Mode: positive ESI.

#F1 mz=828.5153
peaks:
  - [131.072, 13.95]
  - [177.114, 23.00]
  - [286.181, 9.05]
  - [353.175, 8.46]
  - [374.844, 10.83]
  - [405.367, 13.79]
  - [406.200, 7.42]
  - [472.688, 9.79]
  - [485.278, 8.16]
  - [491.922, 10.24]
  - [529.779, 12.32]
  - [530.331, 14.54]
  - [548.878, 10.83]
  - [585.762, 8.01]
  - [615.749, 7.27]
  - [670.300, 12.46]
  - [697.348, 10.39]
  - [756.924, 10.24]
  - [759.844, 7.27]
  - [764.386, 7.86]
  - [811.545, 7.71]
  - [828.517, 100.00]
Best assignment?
Best ion formula, uncertain: C36H78NO19+. A better scan would help confirm this. Observed at 3.3 min.

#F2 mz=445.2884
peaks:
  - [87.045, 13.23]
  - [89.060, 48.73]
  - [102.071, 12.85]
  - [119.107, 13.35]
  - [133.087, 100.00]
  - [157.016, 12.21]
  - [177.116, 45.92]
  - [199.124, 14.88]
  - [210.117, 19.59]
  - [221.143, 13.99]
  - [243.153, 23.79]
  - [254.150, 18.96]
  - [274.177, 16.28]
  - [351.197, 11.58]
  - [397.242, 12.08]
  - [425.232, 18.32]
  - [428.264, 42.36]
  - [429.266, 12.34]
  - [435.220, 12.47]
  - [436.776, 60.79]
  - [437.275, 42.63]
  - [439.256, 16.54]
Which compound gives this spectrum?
Small ions: 119.107 C6H15O2+, 89.060 C4H9O2+. Often a marker: 89.060 (polyethylene glycol unit); isomers are possible. Observed at 3.3 min.

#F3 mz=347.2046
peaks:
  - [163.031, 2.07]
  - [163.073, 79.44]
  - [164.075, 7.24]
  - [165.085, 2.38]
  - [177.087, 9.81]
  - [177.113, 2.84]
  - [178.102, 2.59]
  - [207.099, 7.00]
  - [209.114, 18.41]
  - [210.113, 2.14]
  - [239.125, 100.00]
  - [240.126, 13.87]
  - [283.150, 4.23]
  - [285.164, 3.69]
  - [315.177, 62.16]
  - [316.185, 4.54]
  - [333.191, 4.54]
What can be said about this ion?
Tentatively COCNc1nc(N(COC)COC)nc(N(COC)COC)n1 (C13H26N6O5, [M+H]+). Confidence 0.67. Observed at 3.4 min.
Peaks: 163.073 C6H7N6+ (loss of C7H20O5); 207.099 C7H15N2O5+ (loss of C6H12N4); 209.114 C7H17N2O5+ (loss of C6H10N4); 239.125 C11H17N3O3+•; 283.150 C11H19N6O3+ (loss of C2H8O2); 315.177 C12H23N6O4+ (loss of CH4O)
Ranked candidates for C13H26N6O5 [M+H]+: COCNc1nc(N(COC)COC)nc(N(COC)COC)n1: 67%; other: 33%

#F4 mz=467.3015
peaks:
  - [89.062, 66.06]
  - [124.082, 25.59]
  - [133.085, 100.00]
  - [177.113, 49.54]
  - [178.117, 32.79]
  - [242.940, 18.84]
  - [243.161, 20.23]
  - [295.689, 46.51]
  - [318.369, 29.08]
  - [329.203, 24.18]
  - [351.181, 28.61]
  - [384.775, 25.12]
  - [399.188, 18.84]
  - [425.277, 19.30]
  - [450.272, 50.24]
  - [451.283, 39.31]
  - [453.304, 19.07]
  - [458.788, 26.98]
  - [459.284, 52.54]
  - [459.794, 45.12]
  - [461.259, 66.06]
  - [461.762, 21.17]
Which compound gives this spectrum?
Best ion formula, uncertain: C26H43O7+. Much of the strong signal is not assigned to this ion. Observed at 3.4 min.

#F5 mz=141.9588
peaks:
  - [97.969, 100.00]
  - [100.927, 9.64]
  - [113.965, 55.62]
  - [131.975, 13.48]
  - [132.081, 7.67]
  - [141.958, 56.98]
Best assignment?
Reads as inorganic or metal-containing ion. Confidence 0.80. Observed at 3.4 min.

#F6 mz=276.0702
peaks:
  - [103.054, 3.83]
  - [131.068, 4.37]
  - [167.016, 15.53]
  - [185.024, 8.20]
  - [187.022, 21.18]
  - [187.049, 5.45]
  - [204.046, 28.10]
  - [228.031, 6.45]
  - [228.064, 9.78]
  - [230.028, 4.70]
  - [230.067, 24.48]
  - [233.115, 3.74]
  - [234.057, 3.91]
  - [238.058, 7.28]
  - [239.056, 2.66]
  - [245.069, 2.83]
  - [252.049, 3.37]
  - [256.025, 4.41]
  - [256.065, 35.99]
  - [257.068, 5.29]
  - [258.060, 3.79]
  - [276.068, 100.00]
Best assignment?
Losses from the precursor: H2O to 258.060, C2H6O to 230.028. Small ions: 103.054 C8H7+. Observed at 3.4 min.

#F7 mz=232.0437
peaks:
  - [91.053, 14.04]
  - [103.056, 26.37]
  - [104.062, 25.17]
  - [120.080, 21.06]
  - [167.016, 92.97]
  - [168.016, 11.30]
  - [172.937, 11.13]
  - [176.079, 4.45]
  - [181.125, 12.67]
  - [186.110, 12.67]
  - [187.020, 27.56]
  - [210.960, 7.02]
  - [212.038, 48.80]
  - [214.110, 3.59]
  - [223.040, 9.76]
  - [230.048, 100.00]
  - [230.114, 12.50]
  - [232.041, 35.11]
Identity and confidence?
Likely formula C9H10FNO3S ([M+H]+, ion C9H11FNO3S+). Likely class: Benzene and substituted derivatives. A better scan would help confirm this. Confidence 0.92. Observed at 3.4 min.
Peaks: 91.053 C7H7+ (loss of C2H4FNO3S); 103.056 C5H8FO+ (loss of C4H3NO2S); 120.080 C8H10N+ (loss of CHFO3S); 167.016 C8H7O2S+ (loss of CH4FNO); 212.038 C9H10NO3S+ (loss of HF); 232.041 C9H11FNO3S+ (precursor)
Ranked candidates for C9H10FNO3S [M+H]+: 4-(2-formamidoethyl)benzenesulfonyl fluoride, O=CNCCc1ccc(S(=O)(=O)F)cc1: 40%; other: 60%

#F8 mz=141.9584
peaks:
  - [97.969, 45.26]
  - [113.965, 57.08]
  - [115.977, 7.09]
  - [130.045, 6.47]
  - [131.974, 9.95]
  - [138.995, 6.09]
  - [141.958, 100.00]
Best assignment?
Reads as inorganic or metal-containing ion. Confidence 0.80. Observed at 3.4 min.

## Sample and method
Species: Homo sapiens
Mass spectrometer: maXis
Study design: Saliva from children with severe dental caries and caries-free children was profiled by untargeted LC-MS/MS to check whether small-molecule profiles differ with oral health status. The results were compared with biosynthetic gene clusters predicted from oral metagenomes.
This injection: extract: methanol-water (4:1); dentition stage: Mixed; method: C18 reverse phase, ESI positive, maXis; material: saliva; clinical group: severe dental caries
Dataset: Children Saliva
